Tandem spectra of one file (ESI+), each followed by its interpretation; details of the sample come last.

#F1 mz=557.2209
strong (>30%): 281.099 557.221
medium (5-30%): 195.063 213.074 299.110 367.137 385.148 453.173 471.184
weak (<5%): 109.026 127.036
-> Likely CC(O)CC(=O)OC(C)CC(=O)OC(C)CC(=O)OC(C)CC(=O)OC(C)CC(=O)OC(C)CC(=O)O (C24H38O13, [M+Na]+). Class: Carboxylic acids and derivatives. It comes off at 485 s.
Assigned peaks: 195.063: C8H12NaO4+; 213.074: C8H14NaO5+; 281.099: C12H18NaO6+; 299.110: C12H20NaO7+; 367.137: C16H24NaO8+ loss of C8H14O5; 385.148: C16H26NaO9+ loss of C8H12O4; 453.173: C20H30NaO10+ loss of C4H8O3; 471.184: C20H32NaO11+ loss of C4H6O2; 557.221: precursor
Chance of each structure for C24H38O13 [M+Na]+: 0.79 CC(O)CC(=O)OC(C)CC(=O)OC(C)CC(=O)OC(C)CC(=O)OC(C)CC(=O)OC(C)CC(=O)O; 0.21 other

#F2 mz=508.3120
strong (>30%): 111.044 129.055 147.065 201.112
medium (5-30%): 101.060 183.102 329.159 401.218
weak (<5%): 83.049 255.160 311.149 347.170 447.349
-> Likely O=C(CCCCC(=O)OCCCCOC(=O)CCCCC(=O)OCCCCO)OCCCCO (C24H42O10, [M+NH4]+). It comes off at 487 s.
Assigned peaks: 83.049: C5H7O+; 101.060: C5H9O2+; 111.044: C6H7O2+; 129.055: C6H9O3+; 147.065: C6H11O4+; 183.102: C10H15O3+; 201.112: C10H17O4+ (piece *C(=O)CCCCC(=O)OCCCCO)
Chance of each structure for C24H42O10 [M+NH4]+: 0.78 O=C(CCCCC(=O)OCCCCOC(=O)CCCCC(=O)OCCCCO)OCCCCO; 0.22 other

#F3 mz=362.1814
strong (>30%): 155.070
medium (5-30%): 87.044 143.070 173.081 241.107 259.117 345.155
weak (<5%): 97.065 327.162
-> Tentatively CC1CC(=O)OC(C)CC(=O)OC(C)CC(=O)OC(C)CC(=O)O1 (C16H24O8, [M+NH4]+). It comes off at 488 s.
Assigned peaks: 87.044: C4H7O2+; 143.070: C7H11O3+; 155.070: C8H11O3+; 173.081: C8H13O4+ loss of C8H15NO4; 241.107: C12H17O5+ loss of C4H11NO3; 259.117: C12H19O6+ loss of C4H9NO2; 345.155: C16H25O8+ loss of NH3
Chance of each structure for C16H24O8 [M+NH4]+: 0.53 CC1CC(=O)OC(C)CC(=O)OC(C)CC(=O)OC(C)CC(=O)O1; 0.47 other

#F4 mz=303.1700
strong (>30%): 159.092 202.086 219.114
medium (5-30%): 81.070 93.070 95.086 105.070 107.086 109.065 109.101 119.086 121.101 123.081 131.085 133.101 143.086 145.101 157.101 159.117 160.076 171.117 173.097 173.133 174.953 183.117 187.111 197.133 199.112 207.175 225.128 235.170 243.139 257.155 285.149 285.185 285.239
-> [M+H]+ of C17H22N2O3; a weak lead is methyl (2R)-3-(1H-indol-3-yl)-2-(pentanoylamino)propanoate, CCCCC(=O)NC(Cc1c[nH]c2ccccc12)C(=O)OC or something close to it. This scan alone may not settle the call. It comes off at 489 s.
Assigned peaks: 81.070: C6H9+; 93.070: C7H9+; 95.086: C7H11+; 105.070: C8H9+ loss of C9H14N2O3; 107.086: C8H11+ loss of C9H12N2O3; 109.065: C7H9O+ loss of C10H14N2O2; 109.101: C8H13+ loss of C9H10N2O3; 119.086: C9H11+ loss of C8H12N2O3; 121.101: C9H13+ loss of C8H10N2O3; 123.081: C8H11O+ loss of C9H12N2O2; 131.085: C10H11+ loss of C7H12N2O3; 133.101: C10H13+ loss of C7H10N2O3; 143.086: C11H11+ loss of C6H12N2O3; 145.101: C11H13+ loss of C6H10N2O3; 157.101: C12H13+ loss of C5H10N2O3; 159.092: C10H11N2+ loss of C7H12O3; 159.117: C12H15+ loss of C5H8N2O3; 160.076: C10H10NO+ loss of C7H13NO2; 171.117: C13H15+ loss of C4H8N2O3; 173.097: C12H13O+ loss of C5H10N2O2; 173.133: C13H17+ loss of C4H6N2O3; 183.117: C14H15+ loss of C3H8N2O3; 187.111: C13H15O+ loss of C4H8N2O2; 197.133: C15H17+ loss of C2H6N2O3; 199.112: C14H15O+ loss of C3H8N2O2; 202.086: C12H12NO2+ loss of C5H11NO; 207.175: C14H23O+ loss of C3N2O2; 219.114: C12H15N2O2+ loss of C5H8O; 225.128: C16H17O+ loss of CH6N2O2; 235.170: C15H23O2+ loss of C2N2O
Chance of each structure for C17H22N2O3 [M+H]+: 0.10 methyl (2R)-3-(1H-indol-3-yl)-2-(pentanoylamino)propanoate, CCCCC(=O)NC(Cc1c[nH]c2ccccc12)C(=O)OC; 0.06 COC(=O)C(Cc1c[nH]c2ccccc12)NC(=O)CC(C)C; 0.84 other

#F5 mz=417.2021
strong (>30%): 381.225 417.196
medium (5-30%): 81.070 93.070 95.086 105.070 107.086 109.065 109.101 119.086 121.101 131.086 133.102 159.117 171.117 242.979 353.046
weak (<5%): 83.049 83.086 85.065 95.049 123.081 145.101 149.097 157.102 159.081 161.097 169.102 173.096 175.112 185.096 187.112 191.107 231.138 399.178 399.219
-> Mass differences fit HCl to 381.225. Small ions: 171.117 C13H15+, 159.117 C12H15+, 133.102 C10H13+, 131.086 C10H11+, 121.101 C9H13+, 119.086 C9H11+, 109.101 C8H13+, 109.065 C7H9O+, 107.086 C8H11+, 105.070 C8H9+, 95.086 C7H11+, 93.070 C7H9+, 81.070 C6H9+. No formula scored well. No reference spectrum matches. It comes off at 490 s.

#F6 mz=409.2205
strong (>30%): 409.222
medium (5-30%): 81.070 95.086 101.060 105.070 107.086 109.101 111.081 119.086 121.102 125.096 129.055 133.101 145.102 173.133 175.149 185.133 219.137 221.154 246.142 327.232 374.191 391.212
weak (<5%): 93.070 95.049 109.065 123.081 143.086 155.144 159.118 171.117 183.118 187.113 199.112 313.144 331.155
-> Best ion formula, uncertain: C20H34NaO7+. Another ion of the same compound would help confirm this. It comes off at 490 s.
Assigned peaks: 81.070: C6H9+; 93.070: C7H9+; 95.049: C6H7O+; 95.086: C7H11+; 101.060: C5H9O2+; 105.070: C8H9+; 107.086: C8H11+; 109.065: C7H9O+; 109.101: C8H13+; 111.081: C7H11O+; 119.086: C9H11+; 121.102: C9H13+; 123.081: C8H11O+; 125.096: C8H13O+; 129.055: C6H9O3+; 133.101: C10H13+; 143.086: C11H11+; 145.102: C11H13+; 155.144: C10H19O+; 159.118: C12H15+; 171.117: C13H15+; 173.133: C13H17+; 175.149: C13H19+; 183.118: C14H15+; 185.133: C14H17+; 187.113: C13H15O+; 199.112: C14H15O+; 221.154: C14H21O2+ loss of C6H13NaO5; 409.222: precursor

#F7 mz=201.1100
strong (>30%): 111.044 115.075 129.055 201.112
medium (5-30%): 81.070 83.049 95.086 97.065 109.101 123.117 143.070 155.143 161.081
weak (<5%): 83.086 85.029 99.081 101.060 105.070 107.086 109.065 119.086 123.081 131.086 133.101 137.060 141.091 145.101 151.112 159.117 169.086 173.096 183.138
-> C10H17O4+; most likely C10H16O4 as [M+H]+. No structure assigned. It comes off at 491 s.
Assigned peaks: 81.070: C6H9+ loss of C4H8O4; 83.049: C5H7O+ loss of C5H10O3; 95.086: C7H11+ loss of C3H6O4; 97.065: C6H9O+ loss of C4H8O3; 99.081: C6H11O+ loss of C4H6O3; 109.101: C8H13+ loss of C2H4O4; 111.044: C6H7O2+ loss of C4H10O2; 115.075: C6H11O2+ loss of C4H6O2; 123.081: C8H11O+ loss of C2H6O3; 123.117: C9H15+ loss of CH2O4; 129.055: C6H9O3+ loss of C4H8O; 141.091: C8H13O2+ loss of C2H4O2; 143.070: C7H11O3+ loss of C3H6O; 161.081: C7H13O4+ loss of C3H4; 169.086: C9H13O3+ loss of CH4O; 201.112: precursor

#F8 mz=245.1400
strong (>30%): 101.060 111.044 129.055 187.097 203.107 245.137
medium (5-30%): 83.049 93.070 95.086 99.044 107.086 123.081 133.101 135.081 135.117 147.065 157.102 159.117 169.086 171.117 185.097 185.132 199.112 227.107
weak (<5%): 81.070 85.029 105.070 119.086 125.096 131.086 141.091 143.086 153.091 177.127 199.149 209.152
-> Small ions: 171.117 C13H15+, 147.065 C6H11O4+, 135.117 C10H15+, 129.055 C6H9O3+, 123.081 C8H11O+, 111.044 C6H7O2+, 107.086 C8H11+, 101.060 C5H9O2+, 99.044 C5H7O2+, 95.086 C7H11+, 93.070 C7H9+, 83.049 C5H7O+. No formula scored well. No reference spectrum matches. It comes off at 491 s.

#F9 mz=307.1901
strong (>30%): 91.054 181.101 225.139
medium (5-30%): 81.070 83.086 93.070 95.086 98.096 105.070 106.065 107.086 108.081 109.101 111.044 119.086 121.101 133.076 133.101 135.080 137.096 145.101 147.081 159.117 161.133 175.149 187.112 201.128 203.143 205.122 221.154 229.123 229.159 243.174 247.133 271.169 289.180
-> The ion is C18H27O4+. This scan alone may not settle the call. It comes off at 494 s.
Assigned peaks: 81.070: C6H9+; 83.086: C6H11+; 91.054: C7H7+; 93.070: C7H9+; 95.086: C7H11+; 105.070: C8H9+; 107.086: C8H11+; 109.101: C8H13+ loss of C10H14O4; 111.044: C6H7O2+ loss of C12H20O2; 119.086: C9H11+ loss of C9H16O4; 121.101: C9H13+ loss of C9H14O4; 133.101: C10H13+ loss of C8H14O4; 135.080: C9H11O+ loss of C9H16O3; 137.096: C9H13O+ loss of C9H14O3; 145.101: C11H13+ loss of C7H14O4; 147.081: C10H11O+ loss of C8H16O3; 159.117: C12H15+ loss of C6H12O4; 161.133: C12H17+ loss of C6H10O4; 175.149: C13H19+ loss of C5H8O4; 187.112: C13H15O+ loss of C5H12O3; 201.128: C14H17O+ loss of C4H10O3; 203.143: C14H19O+ loss of C4H8O3; 205.122: C13H17O2+ loss of C5H10O2; 221.154: C14H21O2+ loss of C4H6O2; 229.123: C15H17O2+ loss of C3H10O2; 229.159: C16H21O+ loss of C2H6O3; 243.174: C17H23O+ loss of CH2O2 + H2O; 247.133: C15H19O3+ loss of C3H8O; 271.169: C18H23O2+ loss of 2 H2O; 289.180: C18H25O3+ loss of H2O

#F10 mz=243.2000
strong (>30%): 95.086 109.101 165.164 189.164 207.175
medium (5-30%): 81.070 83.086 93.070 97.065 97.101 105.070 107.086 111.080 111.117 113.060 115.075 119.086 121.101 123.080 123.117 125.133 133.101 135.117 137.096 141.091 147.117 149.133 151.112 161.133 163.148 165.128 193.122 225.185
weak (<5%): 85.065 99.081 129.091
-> No formula scored well. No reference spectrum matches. It comes off at 497 s.

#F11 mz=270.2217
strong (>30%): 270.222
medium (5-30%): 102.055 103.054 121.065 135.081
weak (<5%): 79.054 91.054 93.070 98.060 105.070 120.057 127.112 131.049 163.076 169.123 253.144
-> Small ions: 105.070 C8H9+, 103.054 C8H7+, 91.054 C7H7+, 79.054 C6H7+. No formula scored well. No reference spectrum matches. It comes off at 498 s.

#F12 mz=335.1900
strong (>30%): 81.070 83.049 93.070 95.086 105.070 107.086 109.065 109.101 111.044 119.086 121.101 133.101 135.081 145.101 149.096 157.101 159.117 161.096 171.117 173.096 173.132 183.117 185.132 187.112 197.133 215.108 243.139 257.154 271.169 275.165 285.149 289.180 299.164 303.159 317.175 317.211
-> Likely calcium adduct ion: CaC18H31O3+. It comes off at 499 s.

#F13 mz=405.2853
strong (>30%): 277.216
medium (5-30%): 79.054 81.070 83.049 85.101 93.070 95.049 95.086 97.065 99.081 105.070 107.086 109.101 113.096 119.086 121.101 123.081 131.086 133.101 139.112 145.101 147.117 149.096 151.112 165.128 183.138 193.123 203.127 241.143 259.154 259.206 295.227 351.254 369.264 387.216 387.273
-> A weak lead: MG 18:1;O3, C21H40O7, [M+H]+. It comes off at 500 s.
Assigned peaks: 79.054: C6H7+; 81.070: C6H9+; 83.049: C5H7O+; 85.101: C6H13+; 93.070: C7H9+; 95.049: C6H7O+; 95.086: C7H11+; 97.065: C6H9O+; 99.081: C6H11O+; 105.070: C8H9+; 107.086: C8H11+; 109.101: C8H13+; 113.096: C7H13O+; 119.086: C9H11+; 121.101: C9H13+; 123.081: C8H11O+; 131.086: C10H11+; 133.101: C10H13+; 139.112: C9H15O+; 145.101: C11H13+; 147.117: C11H15+; 149.096: C10H13O+; 151.112: C10H15O+; 165.128: C11H17O+; 183.138: C11H19O2+; 193.123: C12H17O2+; 203.127: C10H19O4+; 259.154: C13H23O5+ loss of C8H18O2; 259.206: C18H27O+ loss of C3H14O6; 277.216: C18H29O2+ loss of C3H12O5; 295.227: C18H31O3+ loss of C3H10O4; 351.254: C21H35O4+ loss of 3 H2O; 369.264: C21H37O5+ loss of 2 H2O; 387.273: C21H39O6+ loss of H2O

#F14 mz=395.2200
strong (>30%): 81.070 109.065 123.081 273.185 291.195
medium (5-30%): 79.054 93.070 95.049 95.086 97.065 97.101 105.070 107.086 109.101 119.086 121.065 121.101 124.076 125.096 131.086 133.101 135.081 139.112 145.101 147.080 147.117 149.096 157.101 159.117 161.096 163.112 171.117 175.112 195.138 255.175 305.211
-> Small ions: 171.117 C13H15+, 163.112 C11H15O+, 159.117 C12H15+, 157.101 C12H13+, 149.096 C10H13O+, 147.117 C11H15+, 145.101 C11H13+, 139.112 C9H15O+, 135.081 C9H11O+, 133.101 C10H13+, 131.086 C10H11+, 125.096 C8H13O+, 124.076 C7H10NO+, 123.081 C8H11O+, 121.101 C9H13+, 121.065 C8H9O+, 119.086 C9H11+, 109.101 C8H13+, 109.065 C7H9O+, 107.086 C8H11+, 105.070 C8H9+, 97.101 C7H13+, 97.065 C6H9O+, 95.086 C7H11+, 95.049 C6H7O+, 93.070 C7H9+, 81.070 C6H9+, 79.054 C6H7+. Candidate ion formulas, none certain: C23H32NaO4+ (score 0.09, explains 96%). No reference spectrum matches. It comes off at 502 s.

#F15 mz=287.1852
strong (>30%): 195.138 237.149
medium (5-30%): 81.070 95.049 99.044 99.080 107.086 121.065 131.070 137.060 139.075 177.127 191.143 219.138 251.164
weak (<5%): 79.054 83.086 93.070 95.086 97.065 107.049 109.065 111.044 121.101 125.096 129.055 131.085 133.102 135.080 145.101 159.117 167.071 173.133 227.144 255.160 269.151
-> Best ion formula, uncertain: C15H27O5+. It comes off at 503 s.
Assigned peaks: 81.070: C6H9+; 83.086: C6H11+; 93.070: C7H9+ loss of C8H18O5; 95.049: C6H7O+ loss of C9H20O4; 99.044: C5H7O2+ loss of C10H20O3; 99.080: C6H11O+ loss of C9H16O4; 107.049: C7H7O+ loss of C8H20O4; 107.086: C8H11+ loss of C7H16O5; 121.065: C8H9O+ loss of C7H18O4; 131.070: C6H11O3+ loss of C9H16O2; 137.060: C8H9O2+ loss of C7H18O3; 139.075: C8H11O2+ loss of C7H16O3; 177.127: C12H17O+ loss of C3H10O4; 191.143: C13H19O+ loss of C2H8O4; 195.138: C12H19O2+ loss of C3H8O3; 219.138: C14H19O2+ loss of CH8O3; 237.149: C14H21O3+ loss of CH6O2; 251.164: C15H23O3+ loss of 2 H2O; 255.160: C14H23O4+ loss of CH4O

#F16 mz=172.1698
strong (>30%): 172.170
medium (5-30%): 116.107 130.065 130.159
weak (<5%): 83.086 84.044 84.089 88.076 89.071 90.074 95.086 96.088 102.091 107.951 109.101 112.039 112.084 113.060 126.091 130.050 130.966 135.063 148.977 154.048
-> C10H22NO+; most likely C10H21NO as [M+H]+. No structure assigned. Class: Carboxylic acids and derivatives. This scan alone may not settle the call. It comes off at 503 s.
Assigned peaks: 102.091: C5H12NO+ loss of C5H10; 109.101: C8H13+ loss of C2H9NO; 116.107: C6H14NO+ loss of C4H8; 130.159: C8H20N+ loss of C2H2O; 172.170: precursor
Chance of each structure for C10H21NO [M+H]+: 0.16 N,N-Dibutylacetamide, CCCCN(CCCC)C(C)=O; 0.84 other

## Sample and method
Source given for the study: environmental samples
Mass spectrometer: Q Exactive
Study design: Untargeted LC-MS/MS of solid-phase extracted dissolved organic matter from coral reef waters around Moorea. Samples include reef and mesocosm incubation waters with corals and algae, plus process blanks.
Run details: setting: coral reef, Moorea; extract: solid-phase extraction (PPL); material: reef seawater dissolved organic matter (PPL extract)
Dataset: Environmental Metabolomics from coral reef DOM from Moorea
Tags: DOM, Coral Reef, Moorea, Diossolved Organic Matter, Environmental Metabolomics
